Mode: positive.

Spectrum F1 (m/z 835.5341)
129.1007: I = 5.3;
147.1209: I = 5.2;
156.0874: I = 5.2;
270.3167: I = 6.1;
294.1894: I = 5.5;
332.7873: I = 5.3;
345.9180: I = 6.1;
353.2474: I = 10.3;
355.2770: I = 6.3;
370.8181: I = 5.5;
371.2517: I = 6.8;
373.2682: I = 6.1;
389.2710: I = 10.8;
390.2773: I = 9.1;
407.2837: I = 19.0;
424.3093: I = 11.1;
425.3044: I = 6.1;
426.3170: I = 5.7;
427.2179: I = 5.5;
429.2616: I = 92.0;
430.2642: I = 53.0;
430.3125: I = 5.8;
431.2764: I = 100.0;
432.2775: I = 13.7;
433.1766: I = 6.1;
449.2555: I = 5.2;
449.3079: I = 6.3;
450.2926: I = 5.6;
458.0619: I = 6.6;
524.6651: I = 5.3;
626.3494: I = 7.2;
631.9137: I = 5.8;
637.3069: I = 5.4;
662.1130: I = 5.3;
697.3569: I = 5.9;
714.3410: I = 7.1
Ion formula probably C48H76NaO10+. tR 316 s.
Peak assignments: m/z 449.2555 C25H37O7+; m/z 431.2764 C24H40NaO5+; m/z 389.2710 C24H37O4+; m/z 353.2474 C24H33O2+

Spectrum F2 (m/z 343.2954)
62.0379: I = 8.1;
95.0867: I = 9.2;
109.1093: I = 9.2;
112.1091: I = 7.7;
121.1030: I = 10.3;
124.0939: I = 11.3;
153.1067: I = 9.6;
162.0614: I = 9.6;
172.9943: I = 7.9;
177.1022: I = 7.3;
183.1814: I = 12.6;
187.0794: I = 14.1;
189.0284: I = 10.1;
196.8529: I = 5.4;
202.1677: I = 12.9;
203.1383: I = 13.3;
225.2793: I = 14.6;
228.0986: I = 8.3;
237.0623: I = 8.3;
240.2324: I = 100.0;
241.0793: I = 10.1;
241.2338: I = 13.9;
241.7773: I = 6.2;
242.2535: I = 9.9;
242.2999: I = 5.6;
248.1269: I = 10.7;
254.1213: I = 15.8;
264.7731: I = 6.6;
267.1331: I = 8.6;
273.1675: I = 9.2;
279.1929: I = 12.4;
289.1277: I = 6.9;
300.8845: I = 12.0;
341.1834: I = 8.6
Ion formula C19H39N2O3+; adduct and structure open. tR 329 s.

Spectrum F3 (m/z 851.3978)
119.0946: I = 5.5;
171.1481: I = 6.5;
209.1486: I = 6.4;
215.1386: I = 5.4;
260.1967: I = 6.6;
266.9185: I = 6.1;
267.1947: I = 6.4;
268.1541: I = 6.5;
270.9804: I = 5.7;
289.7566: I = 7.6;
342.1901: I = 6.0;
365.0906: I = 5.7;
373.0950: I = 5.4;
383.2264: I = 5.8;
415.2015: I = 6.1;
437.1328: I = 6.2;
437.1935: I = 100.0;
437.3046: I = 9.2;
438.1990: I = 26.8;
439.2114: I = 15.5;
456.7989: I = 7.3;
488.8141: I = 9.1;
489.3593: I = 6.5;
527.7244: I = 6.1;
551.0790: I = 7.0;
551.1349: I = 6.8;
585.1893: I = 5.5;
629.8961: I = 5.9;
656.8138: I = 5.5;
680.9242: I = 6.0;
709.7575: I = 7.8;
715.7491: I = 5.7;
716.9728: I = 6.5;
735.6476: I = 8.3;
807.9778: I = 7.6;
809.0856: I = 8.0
Ion formula probably C48H60NaO12+. A better scan would help confirm this. tR 368 s.
Peak assignments: m/z 489.3593 C30H49O5+; m/z 415.2015 C29H28NaO+; m/z 383.2264 C17H35O9+

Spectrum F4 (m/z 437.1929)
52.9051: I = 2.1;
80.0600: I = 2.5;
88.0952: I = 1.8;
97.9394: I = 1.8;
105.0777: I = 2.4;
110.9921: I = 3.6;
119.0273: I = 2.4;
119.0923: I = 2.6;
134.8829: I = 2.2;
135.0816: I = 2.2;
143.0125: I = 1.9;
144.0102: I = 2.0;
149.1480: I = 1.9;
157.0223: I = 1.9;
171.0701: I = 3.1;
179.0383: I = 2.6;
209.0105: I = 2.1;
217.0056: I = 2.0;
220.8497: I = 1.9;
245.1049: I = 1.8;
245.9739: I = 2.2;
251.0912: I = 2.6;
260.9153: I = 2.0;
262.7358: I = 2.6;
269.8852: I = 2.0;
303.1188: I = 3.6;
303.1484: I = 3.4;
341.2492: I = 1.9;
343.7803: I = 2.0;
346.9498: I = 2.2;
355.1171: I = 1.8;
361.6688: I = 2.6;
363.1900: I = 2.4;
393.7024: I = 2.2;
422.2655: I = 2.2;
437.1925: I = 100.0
Ion formula probably C24H30NaO6+. A better scan would help confirm this. tR 373 s.

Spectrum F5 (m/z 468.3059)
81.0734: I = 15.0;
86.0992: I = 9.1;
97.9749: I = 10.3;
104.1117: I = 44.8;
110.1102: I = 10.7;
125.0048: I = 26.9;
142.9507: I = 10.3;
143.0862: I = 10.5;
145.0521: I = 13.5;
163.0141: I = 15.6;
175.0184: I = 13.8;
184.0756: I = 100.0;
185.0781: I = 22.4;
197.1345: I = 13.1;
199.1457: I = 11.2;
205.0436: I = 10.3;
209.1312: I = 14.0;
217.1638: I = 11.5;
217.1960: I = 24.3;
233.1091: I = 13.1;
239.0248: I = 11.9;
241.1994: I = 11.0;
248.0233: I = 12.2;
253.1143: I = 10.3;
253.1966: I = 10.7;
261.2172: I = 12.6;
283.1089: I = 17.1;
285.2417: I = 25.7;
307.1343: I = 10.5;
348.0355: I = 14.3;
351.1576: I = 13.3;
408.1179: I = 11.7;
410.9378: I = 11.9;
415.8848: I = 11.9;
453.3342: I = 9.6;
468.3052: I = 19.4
Ion formula probably C22H47NO7P+. tR 374 s.

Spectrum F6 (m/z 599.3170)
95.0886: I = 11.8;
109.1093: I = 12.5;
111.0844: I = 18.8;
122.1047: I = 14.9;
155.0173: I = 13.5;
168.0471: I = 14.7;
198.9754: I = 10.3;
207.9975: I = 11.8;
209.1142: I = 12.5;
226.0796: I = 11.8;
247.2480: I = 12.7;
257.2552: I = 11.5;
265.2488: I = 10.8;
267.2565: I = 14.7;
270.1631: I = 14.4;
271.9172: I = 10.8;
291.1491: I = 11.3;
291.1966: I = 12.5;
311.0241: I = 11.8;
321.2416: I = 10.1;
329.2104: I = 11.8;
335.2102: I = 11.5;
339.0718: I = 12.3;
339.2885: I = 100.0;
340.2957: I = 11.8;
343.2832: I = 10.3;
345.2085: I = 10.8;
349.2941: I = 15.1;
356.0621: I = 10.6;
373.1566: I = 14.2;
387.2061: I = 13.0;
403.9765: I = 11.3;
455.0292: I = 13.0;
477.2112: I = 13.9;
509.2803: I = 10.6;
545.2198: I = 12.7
Ion formula probably C27H52O12P+. A better scan would help confirm this. tR 402 s.

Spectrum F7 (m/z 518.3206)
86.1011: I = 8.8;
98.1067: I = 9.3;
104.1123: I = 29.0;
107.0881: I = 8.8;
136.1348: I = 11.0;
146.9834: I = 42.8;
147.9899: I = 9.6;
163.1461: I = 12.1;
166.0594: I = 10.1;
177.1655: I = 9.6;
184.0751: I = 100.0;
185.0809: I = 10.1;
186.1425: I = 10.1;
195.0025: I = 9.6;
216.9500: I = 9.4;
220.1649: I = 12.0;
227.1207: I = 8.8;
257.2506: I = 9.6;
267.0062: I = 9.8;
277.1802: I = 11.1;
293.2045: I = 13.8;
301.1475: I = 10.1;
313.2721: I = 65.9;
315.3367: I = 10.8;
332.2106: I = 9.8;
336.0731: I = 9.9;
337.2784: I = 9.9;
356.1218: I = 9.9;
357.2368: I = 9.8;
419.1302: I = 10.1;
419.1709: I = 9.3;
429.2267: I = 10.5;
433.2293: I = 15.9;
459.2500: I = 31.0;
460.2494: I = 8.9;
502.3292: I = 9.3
Ion formula probably C24H50NNaO7P+. Likely class: Glycerophospholipids. tR 403 s.
Peak assignments: m/z 459.2500 C21H41NaO7P+ loss of C3H9N; m/z 313.2721 C19H37O3+; m/z 277.1802 C17H25O3+; m/z 195.0025 C3H9NaO6P+; m/z 184.0751 C12H10NO+; m/z 146.9834 C4H4O4P+

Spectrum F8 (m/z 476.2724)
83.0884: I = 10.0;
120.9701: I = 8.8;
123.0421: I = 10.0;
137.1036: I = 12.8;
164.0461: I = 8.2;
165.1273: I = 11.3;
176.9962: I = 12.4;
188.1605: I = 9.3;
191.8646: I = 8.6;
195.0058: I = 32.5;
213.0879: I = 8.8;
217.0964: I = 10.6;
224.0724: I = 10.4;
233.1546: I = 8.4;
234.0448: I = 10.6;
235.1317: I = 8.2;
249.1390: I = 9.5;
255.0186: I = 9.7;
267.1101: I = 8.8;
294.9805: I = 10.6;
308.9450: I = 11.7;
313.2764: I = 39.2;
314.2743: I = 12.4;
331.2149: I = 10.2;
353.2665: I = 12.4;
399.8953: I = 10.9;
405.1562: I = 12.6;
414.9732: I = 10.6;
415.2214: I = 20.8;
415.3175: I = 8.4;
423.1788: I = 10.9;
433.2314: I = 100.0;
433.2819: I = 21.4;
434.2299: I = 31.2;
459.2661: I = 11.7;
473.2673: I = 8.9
Tentatively the lipid LPE 16:0 (C21H44NO7P, [M+Na]+). tR 407 s.
Peak assignments: m/z 434.2299 C18H38NNaO7P+ loss of C3H6; m/z 433.2314 C19H39NaO7P+ loss of C2H5N; m/z 415.2214 C19H37NaO6P+ loss of C2H7NO; m/z 353.2665 C19H38NaO4+; m/z 233.1546 C15H21O2+; m/z 217.0964 C8H19NaO3P+; m/z 165.1273 C11H17O+; m/z 123.0421 C5H8NaO2+

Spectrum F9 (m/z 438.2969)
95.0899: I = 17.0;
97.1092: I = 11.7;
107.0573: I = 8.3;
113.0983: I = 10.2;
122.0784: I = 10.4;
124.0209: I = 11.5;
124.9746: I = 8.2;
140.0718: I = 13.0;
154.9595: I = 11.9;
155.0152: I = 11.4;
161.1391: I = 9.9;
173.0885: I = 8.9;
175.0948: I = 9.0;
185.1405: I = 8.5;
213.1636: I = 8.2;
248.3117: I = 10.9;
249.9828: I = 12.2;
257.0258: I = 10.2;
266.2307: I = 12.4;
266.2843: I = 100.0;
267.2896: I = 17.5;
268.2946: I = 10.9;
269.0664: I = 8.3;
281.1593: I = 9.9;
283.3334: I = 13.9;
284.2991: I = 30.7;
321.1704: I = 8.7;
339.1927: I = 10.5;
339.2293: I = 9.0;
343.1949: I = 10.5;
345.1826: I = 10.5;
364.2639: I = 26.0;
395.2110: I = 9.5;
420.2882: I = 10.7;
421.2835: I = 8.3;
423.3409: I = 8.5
Probably LPE O-16:1, C21H44NO6P, as [M+H]+. tR 418 s.

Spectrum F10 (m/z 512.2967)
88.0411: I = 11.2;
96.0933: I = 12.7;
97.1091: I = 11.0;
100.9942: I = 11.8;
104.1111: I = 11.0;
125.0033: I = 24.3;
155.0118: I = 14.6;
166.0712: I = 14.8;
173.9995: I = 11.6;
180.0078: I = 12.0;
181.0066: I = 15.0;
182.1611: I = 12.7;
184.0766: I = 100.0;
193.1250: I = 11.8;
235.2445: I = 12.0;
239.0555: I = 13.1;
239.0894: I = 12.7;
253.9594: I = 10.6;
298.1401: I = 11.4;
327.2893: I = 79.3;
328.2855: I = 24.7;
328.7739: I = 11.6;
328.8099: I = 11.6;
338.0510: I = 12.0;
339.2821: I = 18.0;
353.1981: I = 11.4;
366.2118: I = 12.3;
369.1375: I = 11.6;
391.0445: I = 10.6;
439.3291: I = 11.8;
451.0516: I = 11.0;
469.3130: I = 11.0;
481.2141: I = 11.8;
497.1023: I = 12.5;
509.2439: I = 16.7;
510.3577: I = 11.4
Ion formula probably C23H47NO9P+. A better scan would help confirm this. tR 423 s.
Peak assignments: m/z 328.2855 C19H38NO3+; m/z 327.2893 C20H39O3+; m/z 298.1401 C11H25NO6P+; m/z 239.0555 C11H11O6+; m/z 184.0766 C12H10NO+; m/z 166.0712 C5H12NO5+

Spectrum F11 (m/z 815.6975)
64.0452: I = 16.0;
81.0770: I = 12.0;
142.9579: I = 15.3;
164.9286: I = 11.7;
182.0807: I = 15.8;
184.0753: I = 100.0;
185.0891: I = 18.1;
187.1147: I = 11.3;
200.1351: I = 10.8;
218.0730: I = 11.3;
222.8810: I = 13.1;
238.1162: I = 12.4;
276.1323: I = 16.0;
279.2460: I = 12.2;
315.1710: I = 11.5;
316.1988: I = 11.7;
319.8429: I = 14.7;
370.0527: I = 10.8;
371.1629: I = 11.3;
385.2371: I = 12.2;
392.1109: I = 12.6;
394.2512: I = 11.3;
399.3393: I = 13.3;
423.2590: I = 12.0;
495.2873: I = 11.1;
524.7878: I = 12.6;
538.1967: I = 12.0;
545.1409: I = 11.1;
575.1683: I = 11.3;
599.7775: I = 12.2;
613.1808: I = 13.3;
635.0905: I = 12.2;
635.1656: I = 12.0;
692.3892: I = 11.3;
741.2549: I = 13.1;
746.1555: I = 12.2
Probably SM 42:1;O2, C47H95N2O6P, as [M+H]+. tR 437 s.

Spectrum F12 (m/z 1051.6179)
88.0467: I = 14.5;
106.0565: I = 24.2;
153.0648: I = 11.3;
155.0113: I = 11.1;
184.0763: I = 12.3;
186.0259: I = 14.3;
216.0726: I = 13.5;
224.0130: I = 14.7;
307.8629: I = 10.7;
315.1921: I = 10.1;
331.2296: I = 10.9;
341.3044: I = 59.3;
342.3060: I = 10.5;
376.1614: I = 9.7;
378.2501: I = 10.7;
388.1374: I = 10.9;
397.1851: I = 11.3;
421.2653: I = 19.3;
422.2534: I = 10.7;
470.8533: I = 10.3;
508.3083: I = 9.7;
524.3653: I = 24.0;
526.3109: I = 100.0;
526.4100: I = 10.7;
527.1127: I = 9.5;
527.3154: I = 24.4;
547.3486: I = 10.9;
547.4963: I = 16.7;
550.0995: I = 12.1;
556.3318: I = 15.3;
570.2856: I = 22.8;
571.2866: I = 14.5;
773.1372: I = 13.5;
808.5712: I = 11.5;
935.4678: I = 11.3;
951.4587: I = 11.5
Ion formula probably C48H97N2O18P2+. A better scan would help confirm this. Some main peaks are unassigned, so the spectrum may be mixed. tR 444 s.

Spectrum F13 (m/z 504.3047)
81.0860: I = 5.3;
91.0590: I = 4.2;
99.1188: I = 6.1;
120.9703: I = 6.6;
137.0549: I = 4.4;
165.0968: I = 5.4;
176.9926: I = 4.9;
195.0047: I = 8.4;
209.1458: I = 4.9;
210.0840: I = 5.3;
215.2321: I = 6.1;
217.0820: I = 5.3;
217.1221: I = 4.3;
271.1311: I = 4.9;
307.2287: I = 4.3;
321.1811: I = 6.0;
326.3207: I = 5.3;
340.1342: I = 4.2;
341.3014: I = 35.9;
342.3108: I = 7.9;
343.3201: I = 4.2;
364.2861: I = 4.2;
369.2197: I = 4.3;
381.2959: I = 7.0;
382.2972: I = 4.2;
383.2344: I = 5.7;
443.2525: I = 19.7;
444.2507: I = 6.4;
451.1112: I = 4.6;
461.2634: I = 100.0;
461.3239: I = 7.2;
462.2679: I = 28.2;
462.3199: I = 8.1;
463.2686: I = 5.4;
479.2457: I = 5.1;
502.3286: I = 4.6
Tentatively the lipid LPE 18:0 (C23H48NO7P, [M+Na]+). tR 446 s.
Peak assignments: m/z 461.2634 C21H43NaO7P+ loss of C2H5N; m/z 444.2507 C20H40NNaO6P+ loss of C3H8O; m/z 443.2525 C21H41NaO6P+ loss of C2H7NO; m/z 381.2959 C21H42NaO4+; m/z 369.2197 C20H34O4P+; m/z 364.2861 C22H38NO3+; m/z 343.3201 C21H43O3+; m/z 217.1221 C14H17O2+; m/z 176.9926 C3H7NaO5P+

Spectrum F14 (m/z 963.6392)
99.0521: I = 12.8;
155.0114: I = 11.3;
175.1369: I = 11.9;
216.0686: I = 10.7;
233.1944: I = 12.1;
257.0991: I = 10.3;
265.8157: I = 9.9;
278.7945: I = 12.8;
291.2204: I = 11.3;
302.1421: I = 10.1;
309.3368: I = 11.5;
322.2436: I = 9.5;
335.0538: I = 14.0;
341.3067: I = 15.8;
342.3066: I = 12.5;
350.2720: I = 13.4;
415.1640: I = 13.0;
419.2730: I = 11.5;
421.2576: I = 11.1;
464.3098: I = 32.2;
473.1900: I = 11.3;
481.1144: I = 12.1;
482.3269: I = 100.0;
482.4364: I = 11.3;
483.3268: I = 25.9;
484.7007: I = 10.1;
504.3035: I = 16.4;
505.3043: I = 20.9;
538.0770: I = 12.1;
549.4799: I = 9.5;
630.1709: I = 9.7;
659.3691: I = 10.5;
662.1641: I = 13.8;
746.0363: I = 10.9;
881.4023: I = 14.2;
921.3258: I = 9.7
Ion formula probably C46H97N2O14P2+. A better scan would help confirm this. tR 448 s.
Peak assignments: m/z 659.3691 C30H61O11P2+; m/z 482.4364 C33H56NO+; m/z 257.0991 C7H17N2O8+

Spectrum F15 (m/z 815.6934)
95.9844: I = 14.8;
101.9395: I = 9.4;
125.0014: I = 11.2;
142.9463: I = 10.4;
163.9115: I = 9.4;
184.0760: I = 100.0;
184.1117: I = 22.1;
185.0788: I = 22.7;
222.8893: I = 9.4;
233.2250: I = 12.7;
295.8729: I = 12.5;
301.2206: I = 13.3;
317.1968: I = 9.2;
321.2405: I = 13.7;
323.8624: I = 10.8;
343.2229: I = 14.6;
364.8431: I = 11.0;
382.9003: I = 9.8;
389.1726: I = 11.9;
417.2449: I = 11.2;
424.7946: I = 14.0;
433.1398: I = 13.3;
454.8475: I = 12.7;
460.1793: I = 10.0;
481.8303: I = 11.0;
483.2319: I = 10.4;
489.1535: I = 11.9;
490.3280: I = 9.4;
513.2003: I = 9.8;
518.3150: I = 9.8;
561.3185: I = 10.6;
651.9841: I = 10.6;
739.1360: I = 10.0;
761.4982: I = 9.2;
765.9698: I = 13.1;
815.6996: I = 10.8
Ion formula probably C47H96N2O6P+. A better scan would help confirm this. tR 466 s.

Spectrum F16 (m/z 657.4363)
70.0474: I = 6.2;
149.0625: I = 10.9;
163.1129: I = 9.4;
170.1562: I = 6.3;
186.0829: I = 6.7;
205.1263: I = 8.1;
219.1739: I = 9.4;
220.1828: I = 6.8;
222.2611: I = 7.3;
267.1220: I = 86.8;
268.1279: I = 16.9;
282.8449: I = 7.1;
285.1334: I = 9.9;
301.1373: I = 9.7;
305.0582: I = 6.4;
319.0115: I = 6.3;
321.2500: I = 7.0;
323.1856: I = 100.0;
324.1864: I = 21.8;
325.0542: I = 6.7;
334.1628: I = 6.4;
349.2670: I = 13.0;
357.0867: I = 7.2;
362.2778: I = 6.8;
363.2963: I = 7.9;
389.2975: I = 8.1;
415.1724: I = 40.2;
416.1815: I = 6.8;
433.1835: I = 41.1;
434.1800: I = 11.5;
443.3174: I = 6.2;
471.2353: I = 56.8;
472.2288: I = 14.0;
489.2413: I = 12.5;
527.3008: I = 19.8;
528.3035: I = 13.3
[M+H]+ of C39H60O8; best candidate, uncertain: CC(C)(C)c1cc(CCC(=O)OCC(CO)(CO)COC(=O)CCc2cc(C(C)(C)C)c(O)c(C(C)(C)C)c2)cc(C(C)(C)C)c1O. tR 518 s.
Peak assignments: m/z 527.3008 C31H43O7+; m/z 471.2353 C27H35O7+; m/z 443.3174 C28H43O4+; m/z 433.1835 C23H29O8+; m/z 323.1856 C18H27O5+; m/z 285.1334 C14H21O6+; m/z 267.1220 C14H19O5+; m/z 219.1739 C15H23O+
Chance of each structure for C39H60O8 [M+H]+: CC(C)(C)c1cc(CCC(=O)OCC(CO)(CO)COC(=O)CCc2cc(C(C)(C)C)c(O)c(C(C)(C)C)c2)cc(C(C)(C)C)c1O: 60%; CC(C)(C)c1cc(CCC(=O)OCC(C)(COC(=O)CCc2cc(C(C)(C)C)c(O)c(C(C)(C)C)c2)C(O)O)cc(C(C)(C)C)c1O: 7%; something else: 33%

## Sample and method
Organism or sample type: Mus musculus
Acquired on: maXis
Study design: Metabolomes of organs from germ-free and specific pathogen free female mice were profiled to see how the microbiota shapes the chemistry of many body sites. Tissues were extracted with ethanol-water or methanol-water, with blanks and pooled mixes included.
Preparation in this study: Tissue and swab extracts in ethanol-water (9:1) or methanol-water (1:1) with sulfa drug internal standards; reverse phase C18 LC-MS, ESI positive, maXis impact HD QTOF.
Health: healthy
Sex: female
Extract: ethanol-water (9:1)
Genotype: specific pathogen free
Method: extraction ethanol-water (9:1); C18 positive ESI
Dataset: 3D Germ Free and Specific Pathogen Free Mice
Tags: mouse
Accession: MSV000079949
